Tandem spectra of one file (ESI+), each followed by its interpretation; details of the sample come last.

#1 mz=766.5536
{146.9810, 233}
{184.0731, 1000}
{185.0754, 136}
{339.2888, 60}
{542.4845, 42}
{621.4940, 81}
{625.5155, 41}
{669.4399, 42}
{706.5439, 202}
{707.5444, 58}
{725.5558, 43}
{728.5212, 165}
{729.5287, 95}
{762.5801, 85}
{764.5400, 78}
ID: Tentatively the lipid PC 32:0;O2 (C40H80NO10P, [M+H]+). Retention time: 937 s.
Fragment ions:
  339.2888 C21H39O3+
  625.5155 C34H74O7P+

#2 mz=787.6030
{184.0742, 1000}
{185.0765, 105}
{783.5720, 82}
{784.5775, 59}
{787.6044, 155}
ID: Tentative composition C43H84N2O8P+. Another ion of the same compound would help confirm this. Retention time: 954 s.

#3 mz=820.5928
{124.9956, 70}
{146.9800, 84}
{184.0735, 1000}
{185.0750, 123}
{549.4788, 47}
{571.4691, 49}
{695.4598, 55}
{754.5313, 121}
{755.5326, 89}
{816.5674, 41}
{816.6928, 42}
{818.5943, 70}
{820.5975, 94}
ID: Tentative composition C46H88KNO6P+. Another ion of the same compound would help confirm this. Retention time: 948 s.
Fragment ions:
  754.5313 C44H78KNO4P+

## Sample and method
Species: Homo sapiens
Mass spectrometer: maXis
Preparation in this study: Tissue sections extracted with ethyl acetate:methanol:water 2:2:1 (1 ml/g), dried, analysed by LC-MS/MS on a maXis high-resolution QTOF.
Sample: clinical group: cystic fibrosis; material: lung tissue; extract: ethyl acetate:methanol:water 2:2:1
Project: Cystic Fibrosis Human lung tissue
Repository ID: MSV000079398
